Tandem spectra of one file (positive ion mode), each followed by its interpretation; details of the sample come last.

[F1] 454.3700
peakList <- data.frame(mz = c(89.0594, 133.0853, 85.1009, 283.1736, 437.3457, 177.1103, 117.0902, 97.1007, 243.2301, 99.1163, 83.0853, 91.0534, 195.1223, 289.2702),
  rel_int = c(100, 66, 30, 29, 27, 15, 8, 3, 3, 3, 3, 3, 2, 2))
[M+NH4]+ of C23H48O7; a weak lead is CCCCCCCCCCCOCCOCCOCCOCCOCCOCCO or something close to it. (p = 0.66). It comes off at 628 s.
Assigned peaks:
85.1009: C6H13+
89.0594: C4H9O2+
117.0902: C6H13O2+
133.0853: C6H13O3+
283.1736: C12H27O7+
437.3457: C23H49O7+ (loss of NH3)
Possible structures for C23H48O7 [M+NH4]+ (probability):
CCCCCCCCCCCOCCOCCOCCOCCOCCOCCO 0.66
something else 0.34

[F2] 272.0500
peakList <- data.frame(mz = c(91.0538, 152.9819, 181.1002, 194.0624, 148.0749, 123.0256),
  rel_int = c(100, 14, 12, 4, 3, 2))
Small ions: 91.0538 C7H7+. Often a marker: 91.0538 (benzyl or tropylium); isomers are possible. Tentative formulas, best first: C10H14N3O2S2+, score 0.11. It comes off at 629 s.

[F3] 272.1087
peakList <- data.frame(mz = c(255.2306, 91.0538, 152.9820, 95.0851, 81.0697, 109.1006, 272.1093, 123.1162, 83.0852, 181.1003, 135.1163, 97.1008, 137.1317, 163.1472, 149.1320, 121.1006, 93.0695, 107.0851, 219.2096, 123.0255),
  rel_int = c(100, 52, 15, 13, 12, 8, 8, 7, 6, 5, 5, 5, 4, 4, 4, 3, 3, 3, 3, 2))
The ion is C16H18NOS+. Much of the strong signal is not assigned to this ion. It comes off at 631 s.

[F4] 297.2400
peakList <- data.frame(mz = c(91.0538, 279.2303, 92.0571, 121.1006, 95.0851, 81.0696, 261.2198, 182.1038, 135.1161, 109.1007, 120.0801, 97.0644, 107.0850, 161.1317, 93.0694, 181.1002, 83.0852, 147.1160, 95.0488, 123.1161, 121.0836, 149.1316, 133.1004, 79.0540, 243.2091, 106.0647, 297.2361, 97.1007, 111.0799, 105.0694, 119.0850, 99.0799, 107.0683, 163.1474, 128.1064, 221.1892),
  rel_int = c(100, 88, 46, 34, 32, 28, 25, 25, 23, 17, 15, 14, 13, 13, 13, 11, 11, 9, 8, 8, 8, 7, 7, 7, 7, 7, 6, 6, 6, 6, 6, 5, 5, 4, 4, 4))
Mass differences fit H2O to 279.2303, 2 H2O to 261.2198. Small ions: 149.1316 C11H17+, 135.1161 C10H15+, 123.1161 C9H15+, 121.1006 C9H13+, 111.0799 C7H11O+, 109.1007 C8H13+, 107.0850 C8H11+, 97.1007 C7H13+, 97.0644 C6H9O+, 95.0851 C7H11+, 95.0488 C6H7O+, 93.0694 C7H9+, 91.0538 C7H7+, 83.0852 C6H11+, 81.0696 C6H9+, 79.0540 C6H7+. Often a marker: 91.0538 (benzyl or tropylium); isomers are possible. It comes off at 631 s.

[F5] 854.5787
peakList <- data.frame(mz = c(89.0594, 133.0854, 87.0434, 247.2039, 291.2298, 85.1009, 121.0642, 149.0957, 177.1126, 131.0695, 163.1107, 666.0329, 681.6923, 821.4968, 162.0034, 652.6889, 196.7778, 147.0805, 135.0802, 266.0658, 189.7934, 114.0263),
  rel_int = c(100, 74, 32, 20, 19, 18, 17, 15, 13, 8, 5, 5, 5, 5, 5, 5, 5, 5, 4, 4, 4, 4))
[M+NH4]+ of C43H80O15; a weak lead is CCCCCCCCCc1ccc(OCCOCCOCCOCCOCCOCCOCCOCCOCCOCCOCCOCCOCCOCCO)cc1 or something close to it. (p = 0.52). It comes off at 634 s.
Assigned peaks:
85.1009: C6H13+
87.0434: C4H7O2+
89.0594: C4H9O2+
121.0642: C8H9O+
131.0695: C6H11O3+
133.0854: C6H13O3+
135.0802: C9H11O+
147.0805: C10H11O+
149.0957: C10H13O+
162.0034: C4H4NO6+
163.1107: C11H15O+
247.2039: C17H27O+
266.0658: C12H12NO6+
291.2298: C19H31O2+
Possible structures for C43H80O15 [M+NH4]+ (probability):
CCCCCCCCCc1ccc(OCCOCCOCCOCCOCCOCCOCCOCCOCCOCCOCCOCCOCCOCCO)cc1 0.33
CCC(C)CCC(CC)c1ccc(OCCOCCOCCOCCOCCOCCOCCOCCOCCOCCOCCOCCOCCOCCO)cc1 0.06
CCCCCCC(C)(C)c1ccc(OCCOCCOCCOCCOCCOCCOCCOCCOCCOCCOCCOCCOCCOCCO)cc1 0.04
something else 0.57

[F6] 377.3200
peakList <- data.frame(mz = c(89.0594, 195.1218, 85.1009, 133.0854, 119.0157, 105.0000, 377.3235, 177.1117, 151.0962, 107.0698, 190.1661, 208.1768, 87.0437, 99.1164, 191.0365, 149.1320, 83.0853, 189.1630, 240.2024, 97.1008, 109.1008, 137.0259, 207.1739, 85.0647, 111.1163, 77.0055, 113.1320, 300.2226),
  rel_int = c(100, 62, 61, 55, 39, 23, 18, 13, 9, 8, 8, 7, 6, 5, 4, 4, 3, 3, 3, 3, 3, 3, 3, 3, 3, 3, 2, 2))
Small ions: 133.0854 C6H13O3+, 107.0698 C4H11O3+, 89.0594 C4H9O2+, 87.0437 C4H7O2+, 85.1009 C6H13+. Often a marker: 133.0854 (polyethylene glycol unit), 89.0594 (polyethylene glycol unit); isomers are possible. It comes off at 648 s.

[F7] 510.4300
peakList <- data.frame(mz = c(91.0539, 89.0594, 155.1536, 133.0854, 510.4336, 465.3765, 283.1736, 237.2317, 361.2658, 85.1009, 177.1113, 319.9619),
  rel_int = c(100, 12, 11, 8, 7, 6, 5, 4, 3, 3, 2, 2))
Small ions: 155.1536 C9H19N2+, 133.0854 C6H13O3+, 91.0539 C7H7+, 89.0594 C4H9O2+. Often a marker: 91.0539 (benzyl or tropylium); isomers are possible. It comes off at 651 s.

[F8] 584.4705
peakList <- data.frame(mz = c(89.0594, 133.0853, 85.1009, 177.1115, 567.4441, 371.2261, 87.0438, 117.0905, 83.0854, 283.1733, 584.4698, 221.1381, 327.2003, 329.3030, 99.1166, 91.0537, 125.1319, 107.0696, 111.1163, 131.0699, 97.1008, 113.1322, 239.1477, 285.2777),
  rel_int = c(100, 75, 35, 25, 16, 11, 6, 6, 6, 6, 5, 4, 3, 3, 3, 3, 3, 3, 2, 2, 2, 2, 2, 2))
[M+NH4]+ of C30H62O9; a weak lead is CCCCCCCCCCCCCCOCCOCCOCCOCCOCCOCCOCCOCCO or something close to it. Class: Organooxygen compounds. (p = 0.65). It comes off at 657 s.
Assigned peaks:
83.0854: C6H11+
85.1009: C6H13+
87.0438: C4H7O2+
89.0594: C4H9O2+
117.0905: C6H13O2+
133.0853: C6H13O3+
177.1115: C8H17O4+
221.1381: C10H21O5+
283.1733: C12H27O7+
371.2261: C16H35O9+
567.4441: C30H63O9+ (loss of NH3)
584.4698: precursor
Possible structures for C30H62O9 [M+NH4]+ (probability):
CCCCCCCCCCCCCCOCCOCCOCCOCCOCCOCCOCCOCCO 0.65
something else 0.35

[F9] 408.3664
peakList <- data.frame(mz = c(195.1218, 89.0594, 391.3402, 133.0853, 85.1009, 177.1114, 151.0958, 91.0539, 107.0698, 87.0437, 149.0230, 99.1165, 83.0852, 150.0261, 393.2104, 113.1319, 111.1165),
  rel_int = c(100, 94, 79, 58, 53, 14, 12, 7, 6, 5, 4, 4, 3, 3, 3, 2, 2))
[M+NH4]+ of C22H46O5; a weak lead is 2-[2-[2-(2-tetradecoxyethoxy)ethoxy]ethoxy]ethanol, CCCCCCCCCCCCCCOCCOCCOCCOCCO or something close to it. Class: Organooxygen compounds. (p = 0.68). It comes off at 660 s.
Assigned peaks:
85.1009: C6H13+
87.0437: C4H7O2+
91.0539: C7H7+
107.0698: C4H11O3+
151.0958: C6H15O4+
195.1218: C8H19O5+
391.3402: C22H47O5+ (loss of NH3)
Possible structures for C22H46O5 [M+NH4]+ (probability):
2-[2-[2-(2-tetradecoxyethoxy)ethoxy]ethoxy]ethanol, CCCCCCCCCCCCCCOCCOCCOCCOCCO 0.68
something else 0.32

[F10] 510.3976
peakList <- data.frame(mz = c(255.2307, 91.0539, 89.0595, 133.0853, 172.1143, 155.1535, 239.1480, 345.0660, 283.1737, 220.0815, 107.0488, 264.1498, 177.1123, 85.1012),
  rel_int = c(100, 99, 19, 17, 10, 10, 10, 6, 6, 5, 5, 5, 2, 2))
Tentative formulas, best first: C26H56NO8+, score 0.53. The first would be C26H52O8 as [M+NH4]+. Assuming C26H56NO8+: main product ions: 283.1737 C12H27O7+, 255.2307 C16H31O2+, 239.1480 C10H23O6+, 220.0815 C8H14NO6+, 133.0853 C6H13O3+, 107.0488 C7H7O+, 91.0539 C7H7+, 89.0595 C4H9O2+. It comes off at 662 s.

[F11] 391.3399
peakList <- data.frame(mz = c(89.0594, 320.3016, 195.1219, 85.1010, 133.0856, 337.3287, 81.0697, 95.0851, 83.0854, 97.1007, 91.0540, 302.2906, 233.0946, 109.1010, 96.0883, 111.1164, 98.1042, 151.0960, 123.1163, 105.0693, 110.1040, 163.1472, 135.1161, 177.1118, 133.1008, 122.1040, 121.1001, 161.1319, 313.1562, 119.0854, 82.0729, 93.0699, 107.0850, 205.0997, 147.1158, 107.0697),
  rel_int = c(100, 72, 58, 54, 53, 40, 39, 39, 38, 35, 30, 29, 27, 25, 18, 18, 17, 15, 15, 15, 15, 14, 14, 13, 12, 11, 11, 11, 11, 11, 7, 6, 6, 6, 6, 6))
Best ion formula, uncertain: C22H47O5+. This ion alone may not settle the call. (p = 0.89). It comes off at 663 s.
Assigned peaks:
81.0697: C6H9+
83.0854: C6H11+
85.1010: C6H13+
91.0540: C7H7+
93.0699: C7H9+
95.0851: C7H11+
97.1007: C7H13+
105.0693: C8H9+
107.0697: C4H11O3+
107.0850: C8H11+
109.1010: C8H13+
111.1164: C8H15+
119.0854: C9H11+
121.1001: C9H13+
123.1163: C9H15+
133.1008: C10H13+
135.1161: C10H15+
147.1158: C11H15+
151.0960: C6H15O4+
161.1319: C12H17+
163.1472: C12H19+
195.1219: C8H19O5+

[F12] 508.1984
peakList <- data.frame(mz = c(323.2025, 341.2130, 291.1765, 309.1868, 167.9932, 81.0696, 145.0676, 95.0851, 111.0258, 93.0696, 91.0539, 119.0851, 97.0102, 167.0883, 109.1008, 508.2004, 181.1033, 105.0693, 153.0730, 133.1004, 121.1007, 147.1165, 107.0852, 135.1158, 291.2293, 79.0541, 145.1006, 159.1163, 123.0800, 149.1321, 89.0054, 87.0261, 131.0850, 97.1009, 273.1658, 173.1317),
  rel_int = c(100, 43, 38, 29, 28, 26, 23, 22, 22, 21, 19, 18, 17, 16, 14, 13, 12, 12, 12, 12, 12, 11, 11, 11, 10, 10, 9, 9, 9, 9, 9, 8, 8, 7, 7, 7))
Small ions: 173.1317 C13H17+, 159.1163 C12H15+, 149.1321 C11H17+, 147.1165 C11H15+, 145.1006 C11H13+, 135.1158 C10H15+, 133.1004 C10H13+, 131.0850 C10H11+, 123.0800 C8H11O+, 121.1007 C9H13+, 119.0851 C9H11+, 109.1008 C8H13+, 107.0852 C8H11+, 105.0693 C8H9+, 97.1009 C7H13+, 95.0851 C7H11+, 93.0696 C7H9+, 91.0539 C7H7+, 81.0696 C6H9+, 79.0541 C6H7+. Often a marker: 91.0539 (benzyl or tropylium); isomers are possible. Tentative formulas, best first: C25H34NO8S+, score 0.13. It comes off at 666 s.

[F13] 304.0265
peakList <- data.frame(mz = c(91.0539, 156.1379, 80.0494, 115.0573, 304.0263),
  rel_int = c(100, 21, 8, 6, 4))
Small ions: 91.0539 C7H7+, 80.0494 C5H6N+. Often a marker: 91.0539 (benzyl or tropylium); isomers are possible. Tentative formulas, best first: C14H10NO5S+, score 0.23. It comes off at 668 s.

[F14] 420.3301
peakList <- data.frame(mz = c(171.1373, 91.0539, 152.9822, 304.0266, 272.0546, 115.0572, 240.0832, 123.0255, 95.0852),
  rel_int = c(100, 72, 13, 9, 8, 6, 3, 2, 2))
Best ion formula, uncertain: C22H46NO6+. (p = 0.69). It comes off at 668 s.
Assigned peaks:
91.0539: C7H7+
171.1373: C10H19O2+
Possible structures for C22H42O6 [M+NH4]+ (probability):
Triethylene glycol bis(2-ethylhexanoate), CCCCC(CC)C(=O)OCCOCCOCCOC(=O)C(CC)CCCC 0.16
Span 40, CCCCCCCCCCCCCCCC(=O)OCC(O)C1OCC(O)C1O 0.03
something else 0.81

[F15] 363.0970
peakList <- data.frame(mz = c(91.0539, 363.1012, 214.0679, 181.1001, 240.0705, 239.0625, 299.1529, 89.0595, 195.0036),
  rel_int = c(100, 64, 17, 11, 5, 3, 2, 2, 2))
Small ions: 91.0539 C7H7+. Often a marker: 91.0539 (benzyl or tropylium); isomers are possible. Tentative formulas, best first: C21H19N2S2+, score 0.19. It comes off at 669 s.

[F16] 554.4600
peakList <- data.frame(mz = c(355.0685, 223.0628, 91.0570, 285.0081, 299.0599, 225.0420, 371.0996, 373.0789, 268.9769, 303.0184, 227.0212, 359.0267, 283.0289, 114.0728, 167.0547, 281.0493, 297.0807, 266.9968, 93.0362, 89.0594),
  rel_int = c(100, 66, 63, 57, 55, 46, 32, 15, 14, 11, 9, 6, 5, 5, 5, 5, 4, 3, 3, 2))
Reads as siloxane background ion. (p = 0.95). It comes off at 670 s.

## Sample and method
Source given for the study: environmental samples
Instrument: Q Exactive
Extract: solid phase extraction (PPL), methanol
Material: soil dissolved organic matter
Method: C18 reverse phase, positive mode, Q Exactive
Setting: Amazon rain-forest soil
Dataset: Soil DOM
